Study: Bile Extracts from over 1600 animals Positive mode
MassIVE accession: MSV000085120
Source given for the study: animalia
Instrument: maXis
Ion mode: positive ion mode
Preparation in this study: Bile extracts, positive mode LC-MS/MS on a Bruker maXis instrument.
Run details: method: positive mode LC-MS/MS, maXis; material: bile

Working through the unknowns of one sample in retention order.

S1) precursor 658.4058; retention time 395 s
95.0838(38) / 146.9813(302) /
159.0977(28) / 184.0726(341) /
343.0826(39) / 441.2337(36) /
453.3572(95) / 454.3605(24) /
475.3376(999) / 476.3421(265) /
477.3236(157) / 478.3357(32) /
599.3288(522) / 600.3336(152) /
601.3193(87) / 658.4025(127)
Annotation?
Neutral losses: C3H9N to 599.3288. Main product ions: 599.3288 C29H53NaO9P+, 146.9813 C2H5NaO4P+. A weak lead: PC 24:1;O, C32H62NO9P, [M+Na]+.

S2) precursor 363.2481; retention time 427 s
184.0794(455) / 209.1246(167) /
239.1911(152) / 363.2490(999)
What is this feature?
Tentative composition C20H36NaO4+. A better scan would help confirm this.

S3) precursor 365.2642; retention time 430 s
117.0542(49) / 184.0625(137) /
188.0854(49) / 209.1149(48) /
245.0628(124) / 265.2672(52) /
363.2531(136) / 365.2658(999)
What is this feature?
Tentative composition C22H37O4+. A better scan would help confirm this.

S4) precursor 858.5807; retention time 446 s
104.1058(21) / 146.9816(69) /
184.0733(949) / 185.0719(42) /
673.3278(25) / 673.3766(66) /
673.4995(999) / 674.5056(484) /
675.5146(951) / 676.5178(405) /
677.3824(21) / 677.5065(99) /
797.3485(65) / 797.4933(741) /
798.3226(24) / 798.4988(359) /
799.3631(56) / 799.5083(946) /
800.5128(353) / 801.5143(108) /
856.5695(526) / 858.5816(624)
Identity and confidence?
Neutral losses: C3H9N to 799.5083. Tentative composition C48H84NNaO8P+. The selected precursor is its M+2 isotope peak.

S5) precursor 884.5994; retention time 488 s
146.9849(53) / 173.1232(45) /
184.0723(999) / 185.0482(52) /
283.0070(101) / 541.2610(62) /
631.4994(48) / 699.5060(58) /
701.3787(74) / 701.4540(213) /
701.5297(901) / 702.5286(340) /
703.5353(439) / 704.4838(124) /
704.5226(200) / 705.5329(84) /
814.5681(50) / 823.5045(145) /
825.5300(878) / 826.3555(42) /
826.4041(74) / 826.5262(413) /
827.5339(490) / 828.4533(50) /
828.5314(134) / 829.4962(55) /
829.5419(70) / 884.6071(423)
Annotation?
Neutral losses: C4H8 to 828.5314, C3H9N to 825.5300.

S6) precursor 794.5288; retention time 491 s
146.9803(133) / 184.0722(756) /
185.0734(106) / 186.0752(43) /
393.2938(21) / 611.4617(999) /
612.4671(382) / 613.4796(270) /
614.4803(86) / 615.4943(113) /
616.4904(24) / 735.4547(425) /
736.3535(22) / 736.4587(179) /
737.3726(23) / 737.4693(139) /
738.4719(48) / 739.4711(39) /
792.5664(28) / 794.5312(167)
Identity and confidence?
Neutral losses: C3H9N to 735.4547. Tentative composition C42H78NNaO9P+. This ion alone may not settle the call.

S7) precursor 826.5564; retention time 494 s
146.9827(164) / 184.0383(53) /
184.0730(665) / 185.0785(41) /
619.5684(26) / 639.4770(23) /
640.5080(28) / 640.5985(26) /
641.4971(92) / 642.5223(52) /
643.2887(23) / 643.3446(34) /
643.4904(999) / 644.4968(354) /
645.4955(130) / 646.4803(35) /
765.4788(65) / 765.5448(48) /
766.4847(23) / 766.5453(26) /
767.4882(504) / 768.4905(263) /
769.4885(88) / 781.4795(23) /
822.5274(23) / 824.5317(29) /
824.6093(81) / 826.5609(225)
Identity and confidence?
Neutral losses: C3H9N to 767.4882. Tentative composition C45H81NO10P+. A better scan would help confirm this.

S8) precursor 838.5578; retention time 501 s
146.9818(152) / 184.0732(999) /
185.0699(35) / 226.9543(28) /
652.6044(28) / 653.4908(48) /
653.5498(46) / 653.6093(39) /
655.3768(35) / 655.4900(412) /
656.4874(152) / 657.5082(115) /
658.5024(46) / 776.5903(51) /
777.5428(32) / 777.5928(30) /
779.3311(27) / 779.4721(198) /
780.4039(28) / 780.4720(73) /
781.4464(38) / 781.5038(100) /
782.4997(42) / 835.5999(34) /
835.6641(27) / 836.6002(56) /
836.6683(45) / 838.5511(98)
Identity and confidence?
A weak lead: PC 38:6;O2, C46H80NO10P, [M+H]+. A better scan would help confirm this.

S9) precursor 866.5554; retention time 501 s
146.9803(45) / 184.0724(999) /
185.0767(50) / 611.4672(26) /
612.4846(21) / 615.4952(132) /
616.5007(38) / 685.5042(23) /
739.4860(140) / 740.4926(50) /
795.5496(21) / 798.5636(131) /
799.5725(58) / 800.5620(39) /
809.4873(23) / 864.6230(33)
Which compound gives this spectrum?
Tentative composition C45H82NNaO11P+. This ion alone may not settle the call.

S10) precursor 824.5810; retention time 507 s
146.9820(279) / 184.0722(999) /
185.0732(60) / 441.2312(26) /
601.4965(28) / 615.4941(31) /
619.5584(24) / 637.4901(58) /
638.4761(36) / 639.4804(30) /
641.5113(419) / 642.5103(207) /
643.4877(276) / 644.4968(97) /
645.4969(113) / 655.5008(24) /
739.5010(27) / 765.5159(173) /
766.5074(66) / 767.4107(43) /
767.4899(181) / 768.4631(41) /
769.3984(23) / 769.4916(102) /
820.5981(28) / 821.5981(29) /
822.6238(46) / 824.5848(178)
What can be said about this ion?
Tentative composition C46H83NO9P+. A better scan would help confirm this.

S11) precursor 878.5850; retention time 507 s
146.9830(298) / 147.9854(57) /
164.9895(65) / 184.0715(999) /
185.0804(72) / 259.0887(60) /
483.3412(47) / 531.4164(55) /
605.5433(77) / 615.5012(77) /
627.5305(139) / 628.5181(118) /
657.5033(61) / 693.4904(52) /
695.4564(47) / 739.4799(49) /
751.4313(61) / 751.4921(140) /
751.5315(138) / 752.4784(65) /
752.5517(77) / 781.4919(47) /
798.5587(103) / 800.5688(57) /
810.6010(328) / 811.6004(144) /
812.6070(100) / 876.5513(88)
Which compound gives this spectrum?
Tentative composition C47H86NNaO10P+. This ion alone may not settle the call.

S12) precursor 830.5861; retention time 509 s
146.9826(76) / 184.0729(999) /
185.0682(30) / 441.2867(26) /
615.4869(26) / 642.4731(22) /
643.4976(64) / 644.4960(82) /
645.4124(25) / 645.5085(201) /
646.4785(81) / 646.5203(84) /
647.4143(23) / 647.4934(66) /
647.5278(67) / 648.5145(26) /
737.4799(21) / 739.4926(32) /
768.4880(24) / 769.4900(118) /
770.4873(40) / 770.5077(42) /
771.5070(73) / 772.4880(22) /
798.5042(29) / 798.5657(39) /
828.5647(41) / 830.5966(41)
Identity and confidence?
Fragments: 646.4785 C35H69NO7P+, 645.5085 C40H69O6+, 644.4960 C36H71NO6P+. Tentative composition C45H85NO10P+.

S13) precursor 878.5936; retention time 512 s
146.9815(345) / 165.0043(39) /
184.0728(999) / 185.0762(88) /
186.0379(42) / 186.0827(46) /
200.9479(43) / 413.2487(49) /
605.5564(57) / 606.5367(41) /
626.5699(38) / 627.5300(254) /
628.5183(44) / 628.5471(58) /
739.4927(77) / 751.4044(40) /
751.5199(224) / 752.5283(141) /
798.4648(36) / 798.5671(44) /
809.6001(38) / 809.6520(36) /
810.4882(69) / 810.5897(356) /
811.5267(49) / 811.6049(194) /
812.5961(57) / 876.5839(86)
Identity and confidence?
Tentative composition C47H86NNaO10P+. This ion alone may not settle the call.

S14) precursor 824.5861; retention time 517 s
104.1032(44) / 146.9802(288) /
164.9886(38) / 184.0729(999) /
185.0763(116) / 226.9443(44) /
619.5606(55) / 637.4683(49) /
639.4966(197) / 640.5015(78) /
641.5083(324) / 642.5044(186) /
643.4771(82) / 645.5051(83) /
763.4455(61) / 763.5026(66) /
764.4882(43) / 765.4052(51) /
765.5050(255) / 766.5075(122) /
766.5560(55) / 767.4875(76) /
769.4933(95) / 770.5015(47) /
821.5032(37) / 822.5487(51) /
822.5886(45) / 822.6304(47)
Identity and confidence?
A weak lead: PC 38:5;O, C46H82NO9P, [M+H]+. A better scan would help confirm this.

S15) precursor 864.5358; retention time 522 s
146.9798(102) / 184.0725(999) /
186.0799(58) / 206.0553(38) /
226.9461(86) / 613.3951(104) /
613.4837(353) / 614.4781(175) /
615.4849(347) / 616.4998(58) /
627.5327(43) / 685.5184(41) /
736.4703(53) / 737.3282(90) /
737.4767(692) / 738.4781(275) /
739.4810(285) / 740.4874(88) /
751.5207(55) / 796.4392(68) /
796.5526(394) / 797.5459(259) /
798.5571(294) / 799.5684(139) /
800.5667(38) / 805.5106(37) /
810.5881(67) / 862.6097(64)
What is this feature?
Tentative composition C45H80NNaO11P+. This ion alone may not settle the call.

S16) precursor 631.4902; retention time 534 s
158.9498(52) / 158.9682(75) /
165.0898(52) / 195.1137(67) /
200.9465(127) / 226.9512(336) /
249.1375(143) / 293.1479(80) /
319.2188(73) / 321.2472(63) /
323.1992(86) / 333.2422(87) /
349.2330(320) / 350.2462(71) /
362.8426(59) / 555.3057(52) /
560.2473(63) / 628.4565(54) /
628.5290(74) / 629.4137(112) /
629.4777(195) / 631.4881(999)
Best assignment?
Composition C37H68NaO6+; not identified further. A better scan would help confirm this.

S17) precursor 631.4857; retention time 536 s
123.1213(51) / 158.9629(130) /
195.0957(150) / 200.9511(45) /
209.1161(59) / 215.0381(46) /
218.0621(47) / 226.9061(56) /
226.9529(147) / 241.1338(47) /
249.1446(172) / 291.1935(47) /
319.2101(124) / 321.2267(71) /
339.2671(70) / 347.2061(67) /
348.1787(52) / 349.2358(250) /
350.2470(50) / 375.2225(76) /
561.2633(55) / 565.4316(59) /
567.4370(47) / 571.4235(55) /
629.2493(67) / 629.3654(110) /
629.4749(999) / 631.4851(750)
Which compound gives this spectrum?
Composition C37H68NaO6+; not identified further. A better scan would help confirm this.

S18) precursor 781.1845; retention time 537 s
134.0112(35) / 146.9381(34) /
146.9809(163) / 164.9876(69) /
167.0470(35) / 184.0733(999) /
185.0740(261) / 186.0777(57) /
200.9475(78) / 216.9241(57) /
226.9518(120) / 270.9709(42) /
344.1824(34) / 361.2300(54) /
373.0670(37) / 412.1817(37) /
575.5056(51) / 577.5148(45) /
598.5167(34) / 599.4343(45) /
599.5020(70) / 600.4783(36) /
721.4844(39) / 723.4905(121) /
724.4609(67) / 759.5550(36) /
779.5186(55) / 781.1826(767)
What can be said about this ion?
Likely siloxane background ion. A better scan would help confirm this.

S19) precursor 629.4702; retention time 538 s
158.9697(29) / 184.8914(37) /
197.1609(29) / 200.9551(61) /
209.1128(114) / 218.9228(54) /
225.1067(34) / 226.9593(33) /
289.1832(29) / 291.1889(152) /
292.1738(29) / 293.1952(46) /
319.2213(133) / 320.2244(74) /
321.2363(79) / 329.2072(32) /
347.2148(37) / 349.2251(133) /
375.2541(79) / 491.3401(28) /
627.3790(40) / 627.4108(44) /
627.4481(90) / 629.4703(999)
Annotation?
Tentative composition C37H66NaO6+. A better scan would help confirm this.
